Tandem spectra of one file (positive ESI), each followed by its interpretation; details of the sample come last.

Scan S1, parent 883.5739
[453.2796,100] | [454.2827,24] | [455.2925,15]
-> Tentative composition C50H84KO10+. Another ion of the same compound would help confirm this. RT 314 s.

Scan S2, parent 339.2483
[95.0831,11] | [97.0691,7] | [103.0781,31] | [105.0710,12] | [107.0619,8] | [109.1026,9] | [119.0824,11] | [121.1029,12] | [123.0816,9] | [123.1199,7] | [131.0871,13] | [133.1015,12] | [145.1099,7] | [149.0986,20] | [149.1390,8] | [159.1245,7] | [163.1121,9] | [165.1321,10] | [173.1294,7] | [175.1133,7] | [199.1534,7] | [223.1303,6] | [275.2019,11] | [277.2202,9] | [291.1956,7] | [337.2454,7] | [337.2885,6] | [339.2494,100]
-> Low-mass fragments fit 149.1390 C5H17N4O+, 133.1015 C10H13+, 123.0816 C8H11O+. No formula scored well. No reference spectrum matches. RT 336 s.

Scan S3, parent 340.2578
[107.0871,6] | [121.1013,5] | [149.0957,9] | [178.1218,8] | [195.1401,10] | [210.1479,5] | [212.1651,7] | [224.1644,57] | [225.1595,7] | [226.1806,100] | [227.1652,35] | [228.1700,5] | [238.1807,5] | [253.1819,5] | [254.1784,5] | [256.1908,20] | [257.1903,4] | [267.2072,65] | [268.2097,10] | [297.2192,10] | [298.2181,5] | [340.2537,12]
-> Low-mass fragments fit 121.1013 C9H13+. Candidate ion formulas, none certain: C18H34N3O3+, score 0.28. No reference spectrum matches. RT 224 s.

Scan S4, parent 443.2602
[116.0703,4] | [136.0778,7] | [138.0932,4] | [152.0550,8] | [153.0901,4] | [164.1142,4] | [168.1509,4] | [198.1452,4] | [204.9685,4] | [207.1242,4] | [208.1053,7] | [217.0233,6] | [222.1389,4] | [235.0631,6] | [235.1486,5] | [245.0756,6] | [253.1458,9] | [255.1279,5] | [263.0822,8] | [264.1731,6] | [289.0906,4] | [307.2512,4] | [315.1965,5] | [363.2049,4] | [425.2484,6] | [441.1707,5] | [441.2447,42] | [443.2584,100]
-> Precursor loses H2O to 425.2484. Low-mass fragments fit 116.0703 C5H10NO2+. No formula scored well. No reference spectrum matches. RT 226 s.

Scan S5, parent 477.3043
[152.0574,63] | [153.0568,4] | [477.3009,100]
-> Tentative composition C24H45O9+. Another ion of the same compound would help confirm this. RT 333 s.

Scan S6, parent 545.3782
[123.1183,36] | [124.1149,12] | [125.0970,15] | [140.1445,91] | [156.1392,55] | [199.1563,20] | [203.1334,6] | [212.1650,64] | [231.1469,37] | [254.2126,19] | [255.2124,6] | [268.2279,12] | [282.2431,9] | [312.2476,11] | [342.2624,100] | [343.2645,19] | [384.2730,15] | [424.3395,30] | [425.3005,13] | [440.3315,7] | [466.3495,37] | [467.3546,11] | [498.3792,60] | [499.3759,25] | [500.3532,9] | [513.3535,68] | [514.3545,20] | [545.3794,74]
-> Tentative composition C28H53N2O8+. RT 300 s.
Peak assignments: 125.0970 C8H13O+; 140.1445 C9H18N+; 156.1392 C9H18NO+; 212.1650 C12H22NO2+; 231.1469 C14H19N2O+; 254.2126 C15H28NO2+; 255.2124 C19H27+; 268.2279 C16H30NO2+; 282.2431 C17H32NO2+; 342.2624 C19H36NO4+; 384.2730 C21H38NO5+; 424.3395 C25H46NO4+; 425.3005 C23H41N2O5+; 466.3495 C27H48NO5+ loss of CH5NO3; 499.3759 C27H51N2O6+ loss of CH2O2; 500.3532 C27H50NO7+ loss of CH3NO; 513.3535 C27H49N2O7+ loss of CH4O; 545.3794 C28H53N2O8+ precursor

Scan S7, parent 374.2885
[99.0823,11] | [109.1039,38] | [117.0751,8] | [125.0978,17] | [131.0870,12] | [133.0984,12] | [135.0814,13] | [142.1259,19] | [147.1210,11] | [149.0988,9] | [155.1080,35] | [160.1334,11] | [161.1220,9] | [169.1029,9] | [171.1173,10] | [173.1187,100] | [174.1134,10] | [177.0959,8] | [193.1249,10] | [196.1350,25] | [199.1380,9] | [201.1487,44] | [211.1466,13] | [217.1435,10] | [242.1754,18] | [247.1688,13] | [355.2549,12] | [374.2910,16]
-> Low-mass fragments fit 171.1173 C13H15+, 155.1080 C9H15O2+. No formula scored well. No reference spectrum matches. RT 268 s.

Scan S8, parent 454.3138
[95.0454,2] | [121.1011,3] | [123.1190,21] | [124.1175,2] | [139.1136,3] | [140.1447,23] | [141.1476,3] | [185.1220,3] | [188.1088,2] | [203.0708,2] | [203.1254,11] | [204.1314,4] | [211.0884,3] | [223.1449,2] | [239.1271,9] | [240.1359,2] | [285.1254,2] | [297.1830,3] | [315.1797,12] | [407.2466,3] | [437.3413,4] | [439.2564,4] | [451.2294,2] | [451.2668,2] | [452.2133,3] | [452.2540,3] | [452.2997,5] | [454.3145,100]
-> Tentative composition C25H44NO6+. Another ion of the same compound would help confirm this. RT 279 s.

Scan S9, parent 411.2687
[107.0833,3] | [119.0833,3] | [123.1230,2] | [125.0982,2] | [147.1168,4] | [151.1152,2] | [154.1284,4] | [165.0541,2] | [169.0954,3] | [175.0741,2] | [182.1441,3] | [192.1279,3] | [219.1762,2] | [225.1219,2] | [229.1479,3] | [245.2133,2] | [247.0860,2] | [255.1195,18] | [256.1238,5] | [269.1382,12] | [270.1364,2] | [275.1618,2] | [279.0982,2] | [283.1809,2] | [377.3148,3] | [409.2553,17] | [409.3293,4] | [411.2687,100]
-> Tentative composition C19H41NO6P+. What was isolated is the M+1 isotope of that ion. RT 329 s.

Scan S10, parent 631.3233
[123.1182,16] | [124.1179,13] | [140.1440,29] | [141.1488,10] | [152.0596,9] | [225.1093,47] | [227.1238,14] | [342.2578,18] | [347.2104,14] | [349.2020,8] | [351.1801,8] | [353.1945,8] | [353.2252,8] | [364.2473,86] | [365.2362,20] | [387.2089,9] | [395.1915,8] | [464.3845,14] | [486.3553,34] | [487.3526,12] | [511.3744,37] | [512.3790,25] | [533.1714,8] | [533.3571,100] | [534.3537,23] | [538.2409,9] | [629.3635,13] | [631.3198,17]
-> Low-mass fragments fit 140.1440 C9H18N+, 123.1182 C9H15+. No formula scored well. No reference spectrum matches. RT 288 s.

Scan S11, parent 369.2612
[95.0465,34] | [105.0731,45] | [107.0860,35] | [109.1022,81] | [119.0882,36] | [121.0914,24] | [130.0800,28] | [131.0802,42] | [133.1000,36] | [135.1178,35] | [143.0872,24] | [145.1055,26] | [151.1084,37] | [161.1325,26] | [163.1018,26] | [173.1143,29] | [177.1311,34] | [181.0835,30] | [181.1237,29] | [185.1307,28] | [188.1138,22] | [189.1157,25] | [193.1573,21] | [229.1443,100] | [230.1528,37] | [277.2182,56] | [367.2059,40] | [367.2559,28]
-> Tentative composition C21H37O5+. A better scan would help confirm this. RT 257 s.

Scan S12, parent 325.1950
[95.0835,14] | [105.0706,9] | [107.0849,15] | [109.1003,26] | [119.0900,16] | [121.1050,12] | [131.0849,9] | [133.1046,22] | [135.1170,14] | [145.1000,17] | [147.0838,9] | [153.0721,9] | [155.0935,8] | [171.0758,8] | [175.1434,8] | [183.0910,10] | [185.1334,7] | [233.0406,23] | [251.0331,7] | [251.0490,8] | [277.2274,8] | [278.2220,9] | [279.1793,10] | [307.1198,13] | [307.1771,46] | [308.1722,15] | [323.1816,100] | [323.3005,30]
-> Low-mass fragments fit 135.1170 C10H15+, 105.0706 C8H9+. No formula scored well. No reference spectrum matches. RT 340 s.

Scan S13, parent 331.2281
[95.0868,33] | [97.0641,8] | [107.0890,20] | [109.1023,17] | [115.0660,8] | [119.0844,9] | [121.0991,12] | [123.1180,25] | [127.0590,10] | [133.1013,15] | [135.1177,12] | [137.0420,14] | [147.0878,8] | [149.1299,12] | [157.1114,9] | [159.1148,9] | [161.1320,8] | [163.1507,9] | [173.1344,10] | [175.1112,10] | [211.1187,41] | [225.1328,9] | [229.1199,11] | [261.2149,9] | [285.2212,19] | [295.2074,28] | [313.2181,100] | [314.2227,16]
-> Precursor loses H2O to 313.2181, 2 H2O to 295.2074, CH2O2 to 285.2212. Low-mass fragments fit 135.1177 C10H15+, 133.1013 C10H13+, 123.1180 C9H15+, 109.1023 C8H13+, 95.0868 C7H11+. No formula scored well. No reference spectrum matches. RT 335 s.

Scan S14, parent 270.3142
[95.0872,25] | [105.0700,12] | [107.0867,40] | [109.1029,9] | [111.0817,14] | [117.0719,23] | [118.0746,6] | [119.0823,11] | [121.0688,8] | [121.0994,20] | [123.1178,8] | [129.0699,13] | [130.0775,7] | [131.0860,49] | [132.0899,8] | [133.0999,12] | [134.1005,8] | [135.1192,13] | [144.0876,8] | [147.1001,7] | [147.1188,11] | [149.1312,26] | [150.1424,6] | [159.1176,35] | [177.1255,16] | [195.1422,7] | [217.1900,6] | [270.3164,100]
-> No formula scored well. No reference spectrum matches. RT 371 s.

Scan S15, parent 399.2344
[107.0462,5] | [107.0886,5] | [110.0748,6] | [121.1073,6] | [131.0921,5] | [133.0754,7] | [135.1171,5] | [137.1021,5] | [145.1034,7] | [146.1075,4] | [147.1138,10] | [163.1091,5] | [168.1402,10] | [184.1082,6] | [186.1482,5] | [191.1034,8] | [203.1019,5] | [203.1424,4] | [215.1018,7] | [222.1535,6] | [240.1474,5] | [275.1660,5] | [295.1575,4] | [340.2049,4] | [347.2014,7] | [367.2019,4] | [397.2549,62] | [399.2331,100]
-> Low-mass fragments fit 135.1171 C10H15+. No formula scored well. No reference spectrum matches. RT 286 s.

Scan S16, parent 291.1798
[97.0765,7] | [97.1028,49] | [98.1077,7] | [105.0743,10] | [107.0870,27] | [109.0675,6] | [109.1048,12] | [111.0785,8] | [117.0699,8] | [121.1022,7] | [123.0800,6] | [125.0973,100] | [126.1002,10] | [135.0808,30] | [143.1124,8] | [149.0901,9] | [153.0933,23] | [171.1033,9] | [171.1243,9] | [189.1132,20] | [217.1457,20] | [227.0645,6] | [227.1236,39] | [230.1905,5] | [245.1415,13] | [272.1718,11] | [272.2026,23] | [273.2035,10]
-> Low-mass fragments fit 125.0973 C8H13O+, 121.1022 C9H13+, 117.0699 C9H9+, 97.0765 C5H9N2+. No formula scored well. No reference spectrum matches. RT 257 s.

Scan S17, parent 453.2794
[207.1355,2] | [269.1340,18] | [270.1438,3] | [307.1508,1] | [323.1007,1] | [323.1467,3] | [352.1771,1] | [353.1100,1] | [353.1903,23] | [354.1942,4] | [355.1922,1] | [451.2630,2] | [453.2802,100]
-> No formula scored well. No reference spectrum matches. RT 313 s.

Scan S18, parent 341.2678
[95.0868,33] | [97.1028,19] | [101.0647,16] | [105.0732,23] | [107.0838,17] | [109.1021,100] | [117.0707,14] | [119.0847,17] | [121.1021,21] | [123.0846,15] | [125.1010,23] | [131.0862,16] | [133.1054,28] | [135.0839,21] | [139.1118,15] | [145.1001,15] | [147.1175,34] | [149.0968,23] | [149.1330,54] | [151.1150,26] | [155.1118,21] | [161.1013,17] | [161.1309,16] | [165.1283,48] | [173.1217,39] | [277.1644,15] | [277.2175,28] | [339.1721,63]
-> Tentative composition C20H37O4+. RT 321 s.
Peak assignments: 95.0868 C7H11+; 109.1021 C8H13+; 117.0707 C9H9+; 119.0847 C9H11+; 121.1021 C9H13+; 131.0862 C10H11+; 139.1118 C9H15O+; 145.1001 C11H13+; 147.1175 C11H15+; 149.0968 C10H13O+; 149.1330 C11H17+; 161.1309 C12H17+; 165.1283 C11H17O+; 277.2175 C18H29O2+ loss of C2H8O2

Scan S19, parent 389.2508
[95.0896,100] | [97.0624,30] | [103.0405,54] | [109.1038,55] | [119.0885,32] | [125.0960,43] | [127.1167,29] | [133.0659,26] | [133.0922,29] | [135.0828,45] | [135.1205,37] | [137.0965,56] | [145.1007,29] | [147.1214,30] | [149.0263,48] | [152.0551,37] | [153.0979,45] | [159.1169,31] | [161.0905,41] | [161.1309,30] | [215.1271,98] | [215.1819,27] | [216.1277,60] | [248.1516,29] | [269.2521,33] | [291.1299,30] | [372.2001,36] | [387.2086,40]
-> Low-mass fragments fit 161.0905 C6H13N2O3+, 159.1169 C12H15+. No formula scored well. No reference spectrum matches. RT 339 s.

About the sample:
Source given for the study: animalia
MS platform: maXis
Preparation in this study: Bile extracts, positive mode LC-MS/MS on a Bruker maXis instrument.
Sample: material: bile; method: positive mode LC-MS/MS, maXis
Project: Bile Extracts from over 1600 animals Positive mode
